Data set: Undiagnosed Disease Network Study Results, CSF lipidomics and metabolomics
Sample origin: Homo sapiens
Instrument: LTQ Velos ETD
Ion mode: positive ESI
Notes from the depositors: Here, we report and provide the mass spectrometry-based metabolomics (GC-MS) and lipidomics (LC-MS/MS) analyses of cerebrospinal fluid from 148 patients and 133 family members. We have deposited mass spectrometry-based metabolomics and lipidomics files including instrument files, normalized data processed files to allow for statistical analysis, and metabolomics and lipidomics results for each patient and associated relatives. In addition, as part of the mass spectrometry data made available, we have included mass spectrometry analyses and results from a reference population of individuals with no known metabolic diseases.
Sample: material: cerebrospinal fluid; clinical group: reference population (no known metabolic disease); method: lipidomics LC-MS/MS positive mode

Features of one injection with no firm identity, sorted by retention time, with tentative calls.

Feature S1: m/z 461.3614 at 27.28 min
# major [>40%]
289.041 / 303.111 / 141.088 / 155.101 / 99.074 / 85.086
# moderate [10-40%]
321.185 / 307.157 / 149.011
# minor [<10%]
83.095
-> Ion formula C29H49O4+; adduct and structure open. This scan alone may not settle the call. Some main peaks are unassigned, so the spectrum may be mixed.

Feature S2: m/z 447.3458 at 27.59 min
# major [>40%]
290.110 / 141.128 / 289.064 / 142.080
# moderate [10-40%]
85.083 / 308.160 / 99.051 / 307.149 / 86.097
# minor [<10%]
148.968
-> By mass alone: 141.128 C9H17O+, 86.097 C5H12N+. No formula scored well. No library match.

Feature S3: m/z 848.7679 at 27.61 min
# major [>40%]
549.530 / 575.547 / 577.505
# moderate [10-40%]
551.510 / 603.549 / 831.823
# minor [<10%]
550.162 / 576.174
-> Ion formula probably C53H102NO6+.

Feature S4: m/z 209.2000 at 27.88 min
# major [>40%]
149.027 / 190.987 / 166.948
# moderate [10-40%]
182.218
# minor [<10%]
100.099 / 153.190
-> Ion formula probably C13H25N2+. This scan alone may not settle the call. Some main peaks are unassigned, so the spectrum may be mixed.

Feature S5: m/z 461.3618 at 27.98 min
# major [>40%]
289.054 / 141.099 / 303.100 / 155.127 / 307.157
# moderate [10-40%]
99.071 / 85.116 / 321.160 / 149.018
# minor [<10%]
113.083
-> Ion formula probably C29H49O4+. This ion alone may not settle the call. Some main peaks are unassigned, so the spectrum may be mixed.

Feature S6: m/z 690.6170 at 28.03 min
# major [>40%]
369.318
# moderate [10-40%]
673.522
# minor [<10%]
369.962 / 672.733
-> Ion formula probably C47H80NO2+. This scan alone may not settle the call.

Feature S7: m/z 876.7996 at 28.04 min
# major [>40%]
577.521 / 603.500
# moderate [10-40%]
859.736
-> Ion formula probably C55H106NO6+.
Annotated peaks: m/z 577.521 C37H69O4+

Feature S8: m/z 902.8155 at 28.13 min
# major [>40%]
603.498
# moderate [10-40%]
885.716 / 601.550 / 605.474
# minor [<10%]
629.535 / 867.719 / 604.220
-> Ion formula probably C57H108NO6+.
Annotated peaks: m/z 603.498 C38H67O5+

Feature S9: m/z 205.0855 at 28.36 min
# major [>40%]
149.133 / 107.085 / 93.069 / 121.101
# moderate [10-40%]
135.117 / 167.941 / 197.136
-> Ion formula C12H13O3+; adduct and structure open. Estimated probability 0.97.
Annotated peaks: m/z 121.101 C9H13+ (C3O3 lost); m/z 107.085 C8H11+ (C4H2O3 lost); m/z 93.069 C7H9+ (C5H4O3 lost)

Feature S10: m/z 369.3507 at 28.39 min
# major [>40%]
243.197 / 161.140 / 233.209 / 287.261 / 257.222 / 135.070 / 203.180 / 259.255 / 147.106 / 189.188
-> Ion formula C27H45+; adduct and structure open. This scan alone may not settle the call. Some main peaks are unassigned, so the spectrum may be mixed.

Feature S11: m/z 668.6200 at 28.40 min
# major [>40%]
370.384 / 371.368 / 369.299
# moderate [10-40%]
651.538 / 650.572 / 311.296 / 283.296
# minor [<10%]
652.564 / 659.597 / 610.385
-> Ion formula probably C41H82NO5+. This scan alone may not settle the call.

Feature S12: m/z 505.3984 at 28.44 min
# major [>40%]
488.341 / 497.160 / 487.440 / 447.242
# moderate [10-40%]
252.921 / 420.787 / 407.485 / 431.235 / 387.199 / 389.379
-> Ion formula probably C30H53N2O4+. This scan alone may not settle the call. Some main peaks are unassigned, so the spectrum may be mixed.

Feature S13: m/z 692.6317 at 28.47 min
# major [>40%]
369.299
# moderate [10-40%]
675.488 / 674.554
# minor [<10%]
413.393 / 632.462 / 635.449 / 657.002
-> Ion formula probably C47H82NO2+. This scan alone may not settle the call.

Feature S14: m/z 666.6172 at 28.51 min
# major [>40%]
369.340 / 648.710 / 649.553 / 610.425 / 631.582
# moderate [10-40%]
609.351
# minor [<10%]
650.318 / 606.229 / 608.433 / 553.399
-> Ion formula probably C45H80NO2+. This scan alone may not settle the call.

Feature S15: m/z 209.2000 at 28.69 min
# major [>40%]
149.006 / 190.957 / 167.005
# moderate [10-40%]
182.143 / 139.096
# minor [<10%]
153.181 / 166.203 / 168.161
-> Ion formula probably C13H25N2+. This scan alone may not settle the call. Some main peaks are unassigned, so the spectrum may be mixed.

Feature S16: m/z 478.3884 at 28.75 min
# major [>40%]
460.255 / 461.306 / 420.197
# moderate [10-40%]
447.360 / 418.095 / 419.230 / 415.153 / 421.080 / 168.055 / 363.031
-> Ion formula probably C29H52NO4+. This scan alone may not settle the call. Some main peaks are unassigned, so the spectrum may be mixed.

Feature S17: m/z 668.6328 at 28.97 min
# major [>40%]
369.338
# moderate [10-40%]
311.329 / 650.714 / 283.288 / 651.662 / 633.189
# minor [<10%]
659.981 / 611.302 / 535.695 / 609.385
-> Ion formula probably C45H82NO2+. Estimated probability 0.86.
Annotated peaks: m/z 369.338 C26H43N+•

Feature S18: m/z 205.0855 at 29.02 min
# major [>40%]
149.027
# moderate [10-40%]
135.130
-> C12H13O3+; most likely C12H12O3 as [M+H]+. No structure assigned. Some main peaks are unassigned, so the spectrum may be mixed.

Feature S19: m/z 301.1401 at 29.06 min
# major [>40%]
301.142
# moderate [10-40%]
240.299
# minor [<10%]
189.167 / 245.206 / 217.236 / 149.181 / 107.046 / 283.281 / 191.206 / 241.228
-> Ion formula C16H22NaO4+; adduct and structure open. This ion alone may not settle the call.

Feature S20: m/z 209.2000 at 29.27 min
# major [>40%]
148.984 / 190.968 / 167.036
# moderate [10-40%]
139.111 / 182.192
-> Ion formula probably C13H25N2+. This scan alone may not settle the call. Some main peaks are unassigned, so the spectrum may be mixed.

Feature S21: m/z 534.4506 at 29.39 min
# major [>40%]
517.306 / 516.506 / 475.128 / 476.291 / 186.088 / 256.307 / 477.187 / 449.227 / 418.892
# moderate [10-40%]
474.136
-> Ion formula probably C33H60NO4+. Some main peaks are unassigned, so the spectrum may be mixed.

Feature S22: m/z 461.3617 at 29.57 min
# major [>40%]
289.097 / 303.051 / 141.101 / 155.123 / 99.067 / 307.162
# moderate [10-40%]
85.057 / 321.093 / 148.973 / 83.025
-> Ion formula probably C29H49O4+. This scan alone may not settle the call. Some main peaks are unassigned, so the spectrum may be mixed.

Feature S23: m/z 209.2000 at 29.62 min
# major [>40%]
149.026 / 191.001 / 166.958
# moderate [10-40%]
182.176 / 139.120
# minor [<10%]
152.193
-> Ion formula probably C13H25N2+. This scan alone may not settle the call. Some main peaks are unassigned, so the spectrum may be mixed.

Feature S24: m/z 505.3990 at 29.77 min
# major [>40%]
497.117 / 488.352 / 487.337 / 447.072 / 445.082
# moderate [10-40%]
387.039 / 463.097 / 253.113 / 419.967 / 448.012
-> Ion formula probably C30H53N2O4+. This scan alone may not settle the call. Some main peaks are unassigned, so the spectrum may be mixed.

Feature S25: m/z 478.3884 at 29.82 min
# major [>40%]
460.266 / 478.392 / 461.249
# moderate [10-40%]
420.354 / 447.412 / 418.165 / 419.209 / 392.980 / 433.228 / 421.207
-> Ion formula probably C29H52NO4+. This scan alone may not settle the call. Some main peaks are unassigned, so the spectrum may be mixed.

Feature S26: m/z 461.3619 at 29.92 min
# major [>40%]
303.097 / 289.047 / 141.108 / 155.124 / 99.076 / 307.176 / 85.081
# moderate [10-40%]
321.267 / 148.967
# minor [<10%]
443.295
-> Ion formula probably C29H49O4+. This ion alone may not settle the call. Some main peaks are unassigned, so the spectrum may be mixed.

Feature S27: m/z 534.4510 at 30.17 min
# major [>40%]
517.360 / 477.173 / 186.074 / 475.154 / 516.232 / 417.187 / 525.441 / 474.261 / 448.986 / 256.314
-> Ion formula probably C33H60NO4+. This scan alone may not settle the call. Some main peaks are unassigned, so the spectrum may be mixed.

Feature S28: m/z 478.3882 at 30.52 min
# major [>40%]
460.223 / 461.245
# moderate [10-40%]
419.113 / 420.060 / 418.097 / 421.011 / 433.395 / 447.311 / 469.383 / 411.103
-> Ion formula probably C29H52NO4+. This scan alone may not settle the call. Some main peaks are unassigned, so the spectrum may be mixed.

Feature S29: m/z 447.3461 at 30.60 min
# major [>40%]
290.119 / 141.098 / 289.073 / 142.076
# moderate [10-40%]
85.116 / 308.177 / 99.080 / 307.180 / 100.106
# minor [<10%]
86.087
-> Ion formula probably C28H47O4+. Some main peaks are unassigned, so the spectrum may be mixed.

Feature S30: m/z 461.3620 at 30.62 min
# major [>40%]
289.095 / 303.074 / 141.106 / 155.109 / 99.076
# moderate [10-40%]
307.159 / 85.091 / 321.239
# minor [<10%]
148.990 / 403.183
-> Ion formula probably C29H49O4+. This ion alone may not settle the call. Some main peaks are unassigned, so the spectrum may be mixed.
